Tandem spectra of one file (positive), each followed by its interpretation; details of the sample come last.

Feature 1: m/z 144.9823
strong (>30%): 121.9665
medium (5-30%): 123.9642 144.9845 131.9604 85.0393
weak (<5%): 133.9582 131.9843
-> Reads as inorganic or metal-containing ion. Eluted at 10.0 min.

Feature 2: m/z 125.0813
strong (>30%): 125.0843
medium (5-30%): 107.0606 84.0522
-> Ion formula probably C5H9N4+. A better scan would help confirm this. Eluted at 10.0 min.

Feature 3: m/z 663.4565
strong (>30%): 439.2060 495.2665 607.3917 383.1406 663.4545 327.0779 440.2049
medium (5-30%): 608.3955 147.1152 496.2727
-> Likely Tris(2,4-di-tert-butylphenyl)phosphate, CC(C)(C)c1ccc(OP(=O)(Oc2ccc(C(C)(C)C)cc2C(C)(C)C)Oc2ccc(C(C)(C)C)cc2C(C)(C)C)c(C(C)(C)C)c1 (C42H63O4P, [M+H]+). Eluted at 9.9 min.
Assigned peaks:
  m/z 383.1406 C22H24O4P+
  m/z 495.2665 C30H40O4P+
  m/z 607.3917 C38H56O4P+ (C4H8 lost)
  m/z 663.4545 precursor
Candidates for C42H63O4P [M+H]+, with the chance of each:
  Tris(2,4-di-tert-butylphenyl)phosphate, CC(C)(C)c1ccc(OP(=O)(Oc2ccc(C(C)(C)C)cc2C(C)(C)C)Oc2ccc(C(C)(C)C)cc2C(C)(C)C)c(C(C)(C)C)c1 0.80
  something else 0.20

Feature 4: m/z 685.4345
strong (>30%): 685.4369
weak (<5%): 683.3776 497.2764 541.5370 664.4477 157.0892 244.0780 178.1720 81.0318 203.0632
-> Ion formula C42H63NaO4P+; adduct and structure open. Another ion of the same compound would help confirm this. Eluted at 9.9 min.

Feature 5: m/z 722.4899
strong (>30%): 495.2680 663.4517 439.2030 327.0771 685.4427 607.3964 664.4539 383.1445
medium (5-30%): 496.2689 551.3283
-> Ion formula probably C44H69NO5P+. Eluted at 9.9 min.
Assigned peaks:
  m/z 327.0771 C18H16O4P+
  m/z 439.2030 C26H32O4P+
  m/z 495.2680 C30H40O4P+
  m/z 551.3283 C34H48O4P+
  m/z 663.4517 C42H64O4P+ (C2H5NO lost)
